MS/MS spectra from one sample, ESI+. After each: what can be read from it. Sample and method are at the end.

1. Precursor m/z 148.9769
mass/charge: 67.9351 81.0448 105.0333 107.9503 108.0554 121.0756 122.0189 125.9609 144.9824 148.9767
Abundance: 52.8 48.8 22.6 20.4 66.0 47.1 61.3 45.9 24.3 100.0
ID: Reads as iron adduct ion (FeC3H6N2Na+). Retention time: 7.1 min.

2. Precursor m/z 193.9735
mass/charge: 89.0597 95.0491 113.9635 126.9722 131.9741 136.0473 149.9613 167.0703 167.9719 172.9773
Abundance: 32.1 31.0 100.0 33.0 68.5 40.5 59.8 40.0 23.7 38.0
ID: Likely inorganic or metal-containing ion. Retention time: 7.1 min.

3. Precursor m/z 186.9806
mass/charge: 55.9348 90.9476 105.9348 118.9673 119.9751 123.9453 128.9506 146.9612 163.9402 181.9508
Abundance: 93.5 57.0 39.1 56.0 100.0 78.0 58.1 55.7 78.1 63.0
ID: Likely inorganic or metal-containing ion. Retention time: 7.2 min.

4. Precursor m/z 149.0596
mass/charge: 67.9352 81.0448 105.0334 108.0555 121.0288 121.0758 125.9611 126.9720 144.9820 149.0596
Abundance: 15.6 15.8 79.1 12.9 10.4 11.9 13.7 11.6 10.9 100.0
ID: Likely formula C9H8O2 ([M+H]+, ion C9H9O2+). Retention time: 7.3 min.

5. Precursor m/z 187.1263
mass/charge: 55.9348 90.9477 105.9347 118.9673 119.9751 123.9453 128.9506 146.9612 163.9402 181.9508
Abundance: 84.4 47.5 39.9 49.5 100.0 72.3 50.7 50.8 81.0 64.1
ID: Likely inorganic or metal-containing ion. Retention time: 7.4 min.

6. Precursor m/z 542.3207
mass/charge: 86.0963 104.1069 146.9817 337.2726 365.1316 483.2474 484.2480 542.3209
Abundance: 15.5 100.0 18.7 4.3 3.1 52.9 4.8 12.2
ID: Likely formula C26H50NO7P ([M+Na]+, ion C26H50NNaO7P+). Retention time: 7.4 min.
Peak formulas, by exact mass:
86.0963 C5H12N+
104.1069 C5H14NO+
146.9817 C2H5NaO4P+
483.2474 C23H41NaO7P+ (C3H9N lost)
542.3209 C26H50NNaO7P+ (precursor)

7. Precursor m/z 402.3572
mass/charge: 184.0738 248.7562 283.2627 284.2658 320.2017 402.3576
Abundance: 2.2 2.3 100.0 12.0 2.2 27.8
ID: [M]+ of C23H48NO4; probably 2-hexadecanoyloxyethyl-bis(2-hydroxyethyl)-methylazanium, CCCCCCCCCCCCCCCC(=O)OCC[N+](C)(CCO)CCO or a near isomer. Retention time: 7.4 min.
Structure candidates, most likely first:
2-hexadecanoyloxyethyl-bis(2-hydroxyethyl)-methylazanium, CCCCCCCCCCCCCCCC(=O)OCC[N+](C)(CCO)CCO as [M]+ 0.70
2-[2-[2-(methylamino)ethoxy]ethoxy]ethyl hexadecanoate, CCCCCCCCCCCCCCCC(=O)OCCOCCOCCNC as [M+H]+ 0.03
none of these 0.27
Peak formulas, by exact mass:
283.2627 C18H35O2+
402.3576 C23H48NO4+ (precursor)

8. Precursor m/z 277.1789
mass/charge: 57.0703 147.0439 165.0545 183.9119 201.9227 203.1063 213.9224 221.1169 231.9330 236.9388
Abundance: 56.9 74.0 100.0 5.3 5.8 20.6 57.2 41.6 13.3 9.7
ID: Likely 3,5-Di-tert-butyl-4-hydroxycinnamic acid, (E)-, CC(C)(C)c1cc(C=CC(=O)O)cc(C(C)(C)C)c1O (C17H24O3, [M+H]+). Class: Cinnamic acids and derivatives. Retention time: 7.5 min.
Structure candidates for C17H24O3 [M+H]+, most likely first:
3,5-Di-tert-butyl-4-hydroxycinnamic acid, (E)-, CC(C)(C)c1cc(C=CC(=O)O)cc(C(C)(C)C)c1O 0.70
none of these 0.30
Peak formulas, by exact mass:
57.0703 C4H9+ (*C(C)(C)C)
147.0439 C9H7O2+ coumaroyl acylium
165.0545 C9H9O3+
203.1063 C13H15O2+ (C4H10O lost)
221.1169 C13H17O3+ (*c1cc(C=CC(=O)O)cc(C(C)(C)C)c1O)

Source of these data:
Organism: Homo sapiens
Mass spectrometer: Q Exactive
Study design: NIST SRM 1950 human serum was extracted and serially diluted to benchmark feature-based molecular networking. Dilution factors were run in triplicate with control samples, blanks, QCs and washes.
Preparation in this study: 80% ethanol extraction of NIST SRM 1950 serum; UHPLC on Phenomenex Luna 1.6 um C18 Polar column coupled to Q Exactive Orbitrap.
This injection: extract: 80% ethanol; dose: dilution factor 0.125; material: serum (NIST SRM 1950); method: C18 Polar column, Q Exactive, LC-MS/MS
Study: NIST 1950 Serum SRM serial dilution analyzed with Feature Based Molecular Networking
Accession: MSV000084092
